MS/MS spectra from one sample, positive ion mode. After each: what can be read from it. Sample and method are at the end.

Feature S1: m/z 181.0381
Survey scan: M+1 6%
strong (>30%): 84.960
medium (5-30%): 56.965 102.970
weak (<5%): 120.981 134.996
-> Likely inorganic or metal-containing ion. RT 615 s. Collision energy 60.

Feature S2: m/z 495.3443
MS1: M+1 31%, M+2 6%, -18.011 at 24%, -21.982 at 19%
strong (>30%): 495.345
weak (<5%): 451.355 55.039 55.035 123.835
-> Ion formula C30H48NaO4+; adduct and structure open. A better scan would help confirm this. RT 615 s. Collision energy 60.

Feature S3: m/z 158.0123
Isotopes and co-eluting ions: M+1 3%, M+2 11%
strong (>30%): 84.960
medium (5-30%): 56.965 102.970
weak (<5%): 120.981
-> Likely inorganic or metal-containing ion. RT 614 s. Collision energy 60.

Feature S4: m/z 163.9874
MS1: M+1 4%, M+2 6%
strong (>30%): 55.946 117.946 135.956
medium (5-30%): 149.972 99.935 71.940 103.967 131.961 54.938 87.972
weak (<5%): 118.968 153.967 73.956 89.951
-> Likely inorganic or metal-containing ion. RT 617 s. Collision energy 60.

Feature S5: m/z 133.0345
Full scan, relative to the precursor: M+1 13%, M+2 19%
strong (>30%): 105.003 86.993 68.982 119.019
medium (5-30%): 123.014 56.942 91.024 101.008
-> Reads as magnesium adduct ion (MgC3H9O4+). RT 618 s. Collision energy 60.

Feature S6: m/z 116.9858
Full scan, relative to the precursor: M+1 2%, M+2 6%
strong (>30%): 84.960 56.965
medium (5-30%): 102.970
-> Likely inorganic or metal-containing ion. RT 613 s. Collision energy 60.

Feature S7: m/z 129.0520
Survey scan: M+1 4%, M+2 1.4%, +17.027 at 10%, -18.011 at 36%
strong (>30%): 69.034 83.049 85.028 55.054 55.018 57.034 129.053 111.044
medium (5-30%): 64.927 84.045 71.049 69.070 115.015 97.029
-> Ion formula C4H10NaO3+; adduct and structure open. A better scan would help confirm this. RT 618 s. Collision energy 60.

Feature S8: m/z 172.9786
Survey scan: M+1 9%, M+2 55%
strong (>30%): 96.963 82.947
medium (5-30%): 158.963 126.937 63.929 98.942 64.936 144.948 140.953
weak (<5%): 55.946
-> Likely inorganic or metal-containing ion. RT 619 s. Collision energy 60.

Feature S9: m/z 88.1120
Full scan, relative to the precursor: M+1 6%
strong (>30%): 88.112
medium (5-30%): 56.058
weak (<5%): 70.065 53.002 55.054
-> Ion formula probably C5H14N+. RT 613 s. Collision energy 60.

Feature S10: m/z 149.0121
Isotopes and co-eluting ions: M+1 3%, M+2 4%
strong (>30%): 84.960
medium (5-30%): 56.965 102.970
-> Reads as calcium adduct ion (CaC3H9O4+). RT 621 s. Collision energy 60.

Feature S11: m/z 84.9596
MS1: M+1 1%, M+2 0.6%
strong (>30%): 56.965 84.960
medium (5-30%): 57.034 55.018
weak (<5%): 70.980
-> Likely inorganic or metal-containing ion. RT 621 s. Collision energy 60.

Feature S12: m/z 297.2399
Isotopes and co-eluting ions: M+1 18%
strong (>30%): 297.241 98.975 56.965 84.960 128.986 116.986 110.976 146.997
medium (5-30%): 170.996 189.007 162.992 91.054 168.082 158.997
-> Formula: undetermined. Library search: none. RT 616 s. Collision energy 60.

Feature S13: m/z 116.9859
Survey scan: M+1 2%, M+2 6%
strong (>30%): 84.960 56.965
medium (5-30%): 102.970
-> Likely inorganic or metal-containing ion. RT 622 s. Collision energy 60.

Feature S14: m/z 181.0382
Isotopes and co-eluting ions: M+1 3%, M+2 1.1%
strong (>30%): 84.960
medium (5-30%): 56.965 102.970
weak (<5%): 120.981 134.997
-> Likely inorganic or metal-containing ion. RT 624 s. Collision energy 60.

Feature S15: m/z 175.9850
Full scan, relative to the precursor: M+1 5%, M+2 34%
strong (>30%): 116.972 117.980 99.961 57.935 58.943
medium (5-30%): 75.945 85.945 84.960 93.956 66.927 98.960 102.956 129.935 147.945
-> Likely inorganic or metal-containing ion. RT 615 s. Collision energy 60.

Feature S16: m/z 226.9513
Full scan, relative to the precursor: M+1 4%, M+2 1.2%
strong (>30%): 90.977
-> Reads as salt cluster ion (C3HO4F3Na3+). RT 623 s. Collision energy 60.

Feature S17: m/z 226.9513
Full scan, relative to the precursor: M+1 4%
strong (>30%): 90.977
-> Reads as salt cluster ion (C3HO4F3Na3+). RT 614 s. Collision energy 60.

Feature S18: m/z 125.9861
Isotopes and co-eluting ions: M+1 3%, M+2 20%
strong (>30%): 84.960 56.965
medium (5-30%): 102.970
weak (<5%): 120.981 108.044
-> Reads as calcium adduct ion (CaC3H4NO2+). RT 617 s. Collision energy 60.

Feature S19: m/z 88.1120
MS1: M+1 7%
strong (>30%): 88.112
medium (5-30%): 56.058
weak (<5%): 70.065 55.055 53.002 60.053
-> Ion formula probably C5H14N+. RT 624 s. Collision energy 60.

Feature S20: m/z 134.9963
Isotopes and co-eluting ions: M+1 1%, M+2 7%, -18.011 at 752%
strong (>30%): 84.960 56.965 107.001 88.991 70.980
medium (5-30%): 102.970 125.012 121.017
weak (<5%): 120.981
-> Reads as calcium adduct ion (CaC2H7O4+). RT 623 s. Collision energy 60.

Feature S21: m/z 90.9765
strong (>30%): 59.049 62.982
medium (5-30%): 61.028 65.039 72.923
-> Neutral losses: CO to 62.982. Formula: undetermined. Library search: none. RT 620 s. Collision energy 60.

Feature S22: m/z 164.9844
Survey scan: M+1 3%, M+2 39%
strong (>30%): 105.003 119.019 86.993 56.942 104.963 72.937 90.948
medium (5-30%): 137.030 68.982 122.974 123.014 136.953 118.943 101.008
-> Likely inorganic or metal-containing ion. RT 619 s. Collision energy 60.

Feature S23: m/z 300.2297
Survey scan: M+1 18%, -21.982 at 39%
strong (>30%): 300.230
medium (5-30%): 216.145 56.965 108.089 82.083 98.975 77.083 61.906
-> Ion formula C18H31NNaO+; adduct and structure open. This ion alone may not settle the call. RT 623 s. Collision energy 60.

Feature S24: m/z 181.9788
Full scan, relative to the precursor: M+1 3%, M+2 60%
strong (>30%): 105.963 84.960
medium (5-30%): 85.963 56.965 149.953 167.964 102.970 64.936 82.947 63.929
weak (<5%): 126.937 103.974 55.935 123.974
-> Likely inorganic or metal-containing ion. RT 615 s. Collision energy 60.

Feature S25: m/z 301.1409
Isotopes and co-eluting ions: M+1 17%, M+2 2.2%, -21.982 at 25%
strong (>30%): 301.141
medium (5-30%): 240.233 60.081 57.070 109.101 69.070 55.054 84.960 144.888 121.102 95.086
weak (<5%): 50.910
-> Ion formula probably C16H22NaO4+. A better scan would help confirm this. RT 620 s. Collision energy 60.
Peak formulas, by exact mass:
  55.054 C4H7+
  57.070 C4H9+
  69.070 C5H9+
  95.086 C7H11+
  109.101 C8H13+
  121.102 C9H13+
  301.141 C16H22NaO4+ precursor

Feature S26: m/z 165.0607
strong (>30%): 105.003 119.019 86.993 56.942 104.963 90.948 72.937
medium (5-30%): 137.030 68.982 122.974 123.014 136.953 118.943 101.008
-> Reads as magnesium adduct ion (MgC4H13O5+). The spectrum may be mixed. RT 614 s. Collision energy 60.

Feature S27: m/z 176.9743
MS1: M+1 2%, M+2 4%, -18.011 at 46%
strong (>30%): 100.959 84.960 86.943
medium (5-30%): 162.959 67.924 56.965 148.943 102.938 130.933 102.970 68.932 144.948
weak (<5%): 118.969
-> Likely inorganic or metal-containing ion. RT 622 s. Collision energy 60.

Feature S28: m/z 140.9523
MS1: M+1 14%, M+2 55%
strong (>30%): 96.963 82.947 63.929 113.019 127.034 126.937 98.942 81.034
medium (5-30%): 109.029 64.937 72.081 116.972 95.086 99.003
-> Neutral losses: C2H2O to 98.942, CO2 to 96.963. Formula: undetermined. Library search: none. RT 619 s. Collision energy 60.

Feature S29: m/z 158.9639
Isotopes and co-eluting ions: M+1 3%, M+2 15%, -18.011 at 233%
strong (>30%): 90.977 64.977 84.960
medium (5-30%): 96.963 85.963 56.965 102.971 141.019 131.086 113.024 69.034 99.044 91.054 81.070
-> Likely inorganic or metal-containing ion. A better scan would help confirm this. RT 614 s. Collision energy 60.

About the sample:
Organism: Cormus domestica
Instrument: Thermo Q Exactive Orbitrap
Extract: ethanol:water 4:1
Material: fruit
Time: T3 (ripening stage 3)
Method: positive mode, data-dependent top5 MS2
Sample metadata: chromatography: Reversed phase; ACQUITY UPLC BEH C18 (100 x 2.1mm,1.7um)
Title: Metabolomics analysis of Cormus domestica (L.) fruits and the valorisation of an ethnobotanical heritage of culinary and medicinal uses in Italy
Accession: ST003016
